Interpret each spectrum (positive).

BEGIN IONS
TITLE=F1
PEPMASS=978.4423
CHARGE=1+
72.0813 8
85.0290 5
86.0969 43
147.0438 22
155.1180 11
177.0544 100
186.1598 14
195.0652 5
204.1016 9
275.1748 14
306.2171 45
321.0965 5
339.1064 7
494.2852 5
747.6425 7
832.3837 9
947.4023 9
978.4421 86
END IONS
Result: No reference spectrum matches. No formula scored well. Small ions: 86.0969 C5H12N+, 72.0813 C4H10N+. Observed at 211 s.

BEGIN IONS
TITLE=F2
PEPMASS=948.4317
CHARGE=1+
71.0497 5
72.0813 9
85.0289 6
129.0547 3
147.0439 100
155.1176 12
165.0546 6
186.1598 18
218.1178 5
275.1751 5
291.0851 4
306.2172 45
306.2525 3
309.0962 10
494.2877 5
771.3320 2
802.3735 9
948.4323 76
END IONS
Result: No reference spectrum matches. No formula scored well. Small ions: 85.0289 C4H5O2+, 72.0813 C4H10N+, 71.0497 C4H7O+. Observed at 211 s.

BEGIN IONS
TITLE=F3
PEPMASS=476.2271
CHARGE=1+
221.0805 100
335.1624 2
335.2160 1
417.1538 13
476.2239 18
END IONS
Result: Best ion formula, uncertain: C25H34NO8+. Observed at 211 s.
Peak formulas, by exact mass: 221.0805 C12H13O4+ | 417.1538 C22H25O8+ (C3H9N lost) | 476.2239 precursor

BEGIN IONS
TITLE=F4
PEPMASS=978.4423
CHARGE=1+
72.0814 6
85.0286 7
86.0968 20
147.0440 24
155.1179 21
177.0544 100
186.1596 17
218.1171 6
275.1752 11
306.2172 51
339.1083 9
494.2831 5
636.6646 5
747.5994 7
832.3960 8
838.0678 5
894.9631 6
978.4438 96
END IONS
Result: Best ion formula, uncertain: C47H68N3O19+. Observed at 212 s.
Peak formulas, by exact mass: 72.0814 C4H10N+ | 85.0286 C4H5O2+ | 86.0968 C5H12N+ | 147.0440 C9H7O2+ | 155.1179 C8H15N2O+ | 177.0544 C10H9O3+ | 186.1596 C9H20N3O+ | 218.1171 C13H16NO2+ | 275.1752 C16H23N2O2+ | 306.2172 C17H28N3O2+ | 339.1083 C16H19O8+ | 832.3960 C39H62NO18+ | 978.4438 precursor

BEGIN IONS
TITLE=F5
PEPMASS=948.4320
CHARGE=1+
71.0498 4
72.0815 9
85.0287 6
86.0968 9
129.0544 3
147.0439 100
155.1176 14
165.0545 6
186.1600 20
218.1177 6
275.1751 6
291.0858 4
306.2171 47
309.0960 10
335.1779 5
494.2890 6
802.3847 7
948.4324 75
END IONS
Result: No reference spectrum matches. No formula scored well. Small ions: 86.0968 C5H12N+, 85.0287 C4H5O2+, 72.0815 C4H10N+. Observed at 212 s.

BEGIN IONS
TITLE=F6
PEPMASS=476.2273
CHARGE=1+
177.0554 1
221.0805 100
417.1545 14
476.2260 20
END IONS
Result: Best ion formula, uncertain: C25H34NO8+. Observed at 212 s.
Peak formulas, by exact mass: 221.0805 C12H13O4+ | 417.1545 C22H25O8+ (C3H9N lost) | 476.2260 precursor

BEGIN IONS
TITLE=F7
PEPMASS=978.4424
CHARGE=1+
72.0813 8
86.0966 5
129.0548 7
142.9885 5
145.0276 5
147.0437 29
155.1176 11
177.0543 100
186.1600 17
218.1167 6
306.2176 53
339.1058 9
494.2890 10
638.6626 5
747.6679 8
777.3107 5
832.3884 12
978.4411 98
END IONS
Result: Best ion formula, uncertain: C47H68N3O19+. Observed at 212 s.
Peak formulas, by exact mass: 72.0813 C4H10N+ | 86.0966 C5H12N+ | 129.0548 C6H9O3+ | 147.0437 C9H7O2+ | 155.1176 C8H15N2O+ | 177.0543 C10H9O3+ | 186.1600 C9H20N3O+ | 218.1167 C13H16NO2+ | 306.2176 C17H28N3O2+ | 777.3107 C37H49N2O16+ | 832.3884 C41H58N3O15+ | 978.4411 precursor

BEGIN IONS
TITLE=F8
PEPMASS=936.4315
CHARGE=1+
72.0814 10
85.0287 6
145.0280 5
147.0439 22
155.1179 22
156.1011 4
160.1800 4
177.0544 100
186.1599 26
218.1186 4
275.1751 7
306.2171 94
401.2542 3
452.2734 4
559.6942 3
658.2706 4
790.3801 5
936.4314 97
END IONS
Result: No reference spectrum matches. No formula scored well. Small ions: 85.0287 C4H5O2+, 72.0814 C4H10N+. Observed at 213 s.

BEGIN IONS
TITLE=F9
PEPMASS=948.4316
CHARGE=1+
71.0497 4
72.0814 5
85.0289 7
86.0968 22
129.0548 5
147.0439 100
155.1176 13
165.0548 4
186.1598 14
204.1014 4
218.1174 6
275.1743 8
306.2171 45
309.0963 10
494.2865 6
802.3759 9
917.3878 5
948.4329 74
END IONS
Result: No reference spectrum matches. No formula scored well. Small ions: 86.0968 C5H12N+, 85.0289 C4H5O2+, 72.0814 C4H10N+. Observed at 213 s.

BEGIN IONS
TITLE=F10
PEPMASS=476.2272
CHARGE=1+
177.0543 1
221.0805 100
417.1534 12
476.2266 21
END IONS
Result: Best ion formula, uncertain: C25H34NO8+. Observed at 213 s.
Peak formulas, by exact mass: 221.0805 C12H13O4+ | 417.1534 C22H25O8+ (C3H9N lost) | 476.2266 precursor

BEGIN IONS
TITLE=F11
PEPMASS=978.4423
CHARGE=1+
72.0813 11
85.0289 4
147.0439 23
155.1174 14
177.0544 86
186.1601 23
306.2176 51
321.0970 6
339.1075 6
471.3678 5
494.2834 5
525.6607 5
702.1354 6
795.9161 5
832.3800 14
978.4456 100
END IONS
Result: Best ion formula, uncertain: C47H68N3O19+. Observed at 214 s.
Peak formulas, by exact mass: 72.0813 C4H10N+ | 85.0289 C4H5O2+ | 147.0439 C9H7O2+ | 155.1174 C8H15N2O+ | 177.0544 C10H9O3+ | 186.1601 C9H20N3O+ | 306.2176 C17H28N3O2+ | 321.0970 C16H17O7+ | 339.1075 C16H19O8+ | 471.3678 C27H51O6+ | 494.2834 C37H36N+ | 978.4456 precursor

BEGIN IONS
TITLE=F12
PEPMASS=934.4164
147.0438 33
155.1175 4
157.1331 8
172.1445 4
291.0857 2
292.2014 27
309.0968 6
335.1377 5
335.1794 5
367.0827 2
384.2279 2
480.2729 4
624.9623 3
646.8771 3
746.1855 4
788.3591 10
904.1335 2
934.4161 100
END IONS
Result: Best ion formula, uncertain: C45H64N3O18+. Observed at 214 s.
Peak formulas, by exact mass: 147.0438 C9H7O2+ | 155.1175 C8H15N2O+ | 157.1331 C8H17N2O+ | 172.1445 C8H18N3O+ | 291.0857 C15H15O6+ | 292.2014 C16H26N3O2+ | 309.0968 C15H17O7+ | 335.1377 C20H19N2O3+ | 335.1794 C26H23+ | 384.2279 C22H30N3O3+ | 788.3591 C39H54N3O14+ | 934.4161 precursor

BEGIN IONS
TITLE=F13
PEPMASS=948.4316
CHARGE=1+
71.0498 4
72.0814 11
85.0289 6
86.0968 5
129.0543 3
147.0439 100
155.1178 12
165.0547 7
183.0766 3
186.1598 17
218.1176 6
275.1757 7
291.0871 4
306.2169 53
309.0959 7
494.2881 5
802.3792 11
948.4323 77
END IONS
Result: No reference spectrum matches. No formula scored well. Small ions: 85.0289 C4H5O2+, 72.0814 C4H10N+. Observed at 214 s.

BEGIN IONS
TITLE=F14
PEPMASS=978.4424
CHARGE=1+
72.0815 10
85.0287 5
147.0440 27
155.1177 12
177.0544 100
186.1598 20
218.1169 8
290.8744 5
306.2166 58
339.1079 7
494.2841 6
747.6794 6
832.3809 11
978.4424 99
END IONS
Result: Best ion formula, uncertain: C47H68N3O19+. Observed at 214 s.
Peak formulas, by exact mass: 72.0815 C4H10N+ | 85.0287 C4H5O2+ | 147.0440 C9H7O2+ | 155.1177 C8H15N2O+ | 177.0544 C10H9O3+ | 186.1598 C9H20N3O+ | 218.1169 C13H16NO2+ | 306.2166 C17H28N3O2+ | 339.1079 C16H19O8+ | 978.4424 precursor

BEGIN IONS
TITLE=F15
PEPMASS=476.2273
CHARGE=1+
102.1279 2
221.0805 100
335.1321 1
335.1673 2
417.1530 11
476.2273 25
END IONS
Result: Best ion formula, uncertain: C25H34NO8+. Observed at 214 s.
Peak formulas, by exact mass: 221.0805 C12H13O4+ | 417.1530 C22H25O8+ (C3H9N lost) | 476.2273 precursor

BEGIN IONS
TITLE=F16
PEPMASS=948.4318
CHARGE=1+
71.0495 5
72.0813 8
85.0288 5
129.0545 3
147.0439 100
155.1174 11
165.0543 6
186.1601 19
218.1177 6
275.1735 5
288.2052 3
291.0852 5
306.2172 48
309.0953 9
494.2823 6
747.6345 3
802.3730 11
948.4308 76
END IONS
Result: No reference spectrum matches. No formula scored well. Neutral losses: C6H10O4 to 802.3730. Small ions: 72.0813 C4H10N+, 71.0495 C4H7O+. Observed at 215 s.

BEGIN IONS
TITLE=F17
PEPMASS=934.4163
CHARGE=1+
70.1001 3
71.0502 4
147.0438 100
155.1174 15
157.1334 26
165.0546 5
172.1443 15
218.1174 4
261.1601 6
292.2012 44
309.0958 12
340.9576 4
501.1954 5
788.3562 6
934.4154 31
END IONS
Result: Best ion formula, uncertain: C45H64N3O18+. Observed at 215 s.
Peak formulas, by exact mass: 71.0502 C4H7O+ | 147.0438 C9H7O2+ | 155.1174 C8H15N2O+ | 157.1334 C8H17N2O+ | 165.0546 C9H9O3+ | 172.1443 C8H18N3O+ | 218.1174 C13H16NO2+ | 261.1601 C15H21N2O2+ | 292.2012 C16H26N3O2+ | 340.9576 C3H5N2O17+ | 934.4154 precursor

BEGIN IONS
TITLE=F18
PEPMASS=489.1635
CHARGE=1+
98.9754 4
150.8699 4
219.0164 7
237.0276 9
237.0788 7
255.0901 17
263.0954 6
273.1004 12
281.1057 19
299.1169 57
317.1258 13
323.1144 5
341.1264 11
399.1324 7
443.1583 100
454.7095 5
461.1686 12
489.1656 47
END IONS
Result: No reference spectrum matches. Tentative formulas, best first: C18H33O13S+ 0.44; C25H26N2NaO7+ 0.21; C21H30ClN2O9+ 0.09. Neutral losses: CO to 461.1686, CH2O2 to 443.1583. Observed at 215 s.

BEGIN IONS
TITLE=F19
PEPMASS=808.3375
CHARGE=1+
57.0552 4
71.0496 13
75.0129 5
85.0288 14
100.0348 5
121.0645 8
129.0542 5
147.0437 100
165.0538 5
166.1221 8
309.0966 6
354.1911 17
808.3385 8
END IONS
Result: Best ion formula, uncertain: C39H54NO17+. Observed at 215 s.
Peak formulas, by exact mass: 71.0496 C4H7O+ | 85.0288 C4H5O2+ | 121.0645 C8H9O+ | 129.0542 C6H9O3+ | 147.0437 C9H7O2+ | 166.1221 C10H16NO+ | 309.0966 C15H17O7+ | 354.1911 C18H28NO6+ | 808.3385 precursor

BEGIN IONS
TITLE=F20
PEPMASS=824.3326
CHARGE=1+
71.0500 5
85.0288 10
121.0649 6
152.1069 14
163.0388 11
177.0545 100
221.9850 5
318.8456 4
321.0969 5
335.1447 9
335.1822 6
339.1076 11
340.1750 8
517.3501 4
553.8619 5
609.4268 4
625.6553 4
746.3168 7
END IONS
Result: C39H54NO18+; most likely C39H53NO18 as [M+H]+. No structure assigned. Observed at 215 s.
Peak formulas, by exact mass: 71.0500 C4H7O+ | 85.0288 C4H5O2+ | 121.0649 C8H9O+ | 152.1069 C9H14NO+ | 163.0388 C9H7O3+ | 177.0545 C10H9O3+ | 321.0969 C16H17O7+ | 335.1447 C25H19O+ | 339.1076 C16H19O8+ | 340.1750 C17H26NO6+

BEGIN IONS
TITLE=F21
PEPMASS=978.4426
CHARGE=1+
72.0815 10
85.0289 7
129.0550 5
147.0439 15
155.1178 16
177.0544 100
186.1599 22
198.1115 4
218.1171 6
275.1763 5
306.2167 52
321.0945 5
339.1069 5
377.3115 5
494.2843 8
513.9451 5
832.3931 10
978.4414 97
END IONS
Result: Best ion formula, uncertain: C47H68N3O19+. Observed at 215 s.
Peak formulas, by exact mass: 72.0815 C4H10N+ | 85.0289 C4H5O2+ | 129.0550 C6H9O3+ | 147.0439 C9H7O2+ | 155.1178 C8H15N2O+ | 177.0544 C10H9O3+ | 186.1599 C9H20N3O+ | 218.1171 C13H16NO2+ | 275.1763 C16H23N2O2+ | 306.2167 C17H28N3O2+ | 321.0945 C11H17N2O9+ | 339.1069 C16H19O8+ | 978.4414 precursor

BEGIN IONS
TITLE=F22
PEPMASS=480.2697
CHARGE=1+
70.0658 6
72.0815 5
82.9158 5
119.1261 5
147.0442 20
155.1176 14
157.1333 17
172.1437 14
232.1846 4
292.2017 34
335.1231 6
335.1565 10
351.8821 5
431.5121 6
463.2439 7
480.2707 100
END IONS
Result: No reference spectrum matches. Tentative formulas, best first: C24H38N3O7+ 0.85; C28H38N3O2S+ 0.12. Assuming C24H38N3O7+: fragment formulas: 463.2439 C24H35N2O7+, 335.1231 C16H19N2O6+, 292.2017 C16H26N3O2+, 172.1437 C8H18N3O+, 157.1333 C8H17N2O+, 155.1176 C8H15N2O+, 147.0442 C9H7O2+, 72.0815 C4H10N+, 70.0658 C4H8N+. Neutral losses: NH3 to 463.2439. Observed at 216 s.

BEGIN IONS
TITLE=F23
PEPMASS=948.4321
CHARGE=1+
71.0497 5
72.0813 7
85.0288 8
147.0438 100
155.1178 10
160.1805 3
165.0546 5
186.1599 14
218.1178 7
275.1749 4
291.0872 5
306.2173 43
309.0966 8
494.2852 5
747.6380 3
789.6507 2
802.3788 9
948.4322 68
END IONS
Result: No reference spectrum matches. No formula scored well. Small ions: 85.0288 C4H5O2+, 72.0813 C4H10N+. Observed at 216 s.

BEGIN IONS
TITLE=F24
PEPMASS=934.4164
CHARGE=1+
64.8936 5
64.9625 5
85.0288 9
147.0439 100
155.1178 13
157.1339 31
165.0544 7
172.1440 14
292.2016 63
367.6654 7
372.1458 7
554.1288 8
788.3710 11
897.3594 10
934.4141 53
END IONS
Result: Best ion formula, uncertain: C45H64N3O18+. Observed at 216 s.
Peak formulas, by exact mass: 85.0288 C4H5O2+ | 147.0439 C9H7O2+ | 155.1178 C8H15N2O+ | 157.1339 C8H17N2O+ | 165.0544 C9H9O3+ | 172.1440 C8H18N3O+ | 292.2016 C16H26N3O2+ | 372.1458 C20H22NO6+ | 554.1288 C27H24NO12+ | 788.3710 C37H58NO17+ | 934.4141 precursor

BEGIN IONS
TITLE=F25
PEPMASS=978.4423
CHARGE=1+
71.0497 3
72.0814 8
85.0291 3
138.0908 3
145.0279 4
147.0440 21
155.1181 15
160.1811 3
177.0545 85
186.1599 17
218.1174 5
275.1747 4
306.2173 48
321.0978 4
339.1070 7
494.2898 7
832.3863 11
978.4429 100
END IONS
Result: Best ion formula, uncertain: C47H68N3O19+. Observed at 216 s.
Peak formulas, by exact mass: 72.0814 C4H10N+ | 145.0279 C9H5O2+ | 147.0440 C9H7O2+ | 155.1181 C8H15N2O+ | 177.0545 C10H9O3+ | 186.1599 C9H20N3O+ | 218.1174 C13H16NO2+ | 275.1747 C16H23N2O2+ | 306.2173 C17H28N3O2+ | 321.0978 C16H17O7+ | 339.1070 C16H19O8+ | 494.2898 C30H40NO5+ | 832.3863 C41H58N3O15+ | 978.4429 precursor

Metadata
Organism or sample type: Selaginella kraussiana
Mass spectrometer: Orbitrap Fusion
Run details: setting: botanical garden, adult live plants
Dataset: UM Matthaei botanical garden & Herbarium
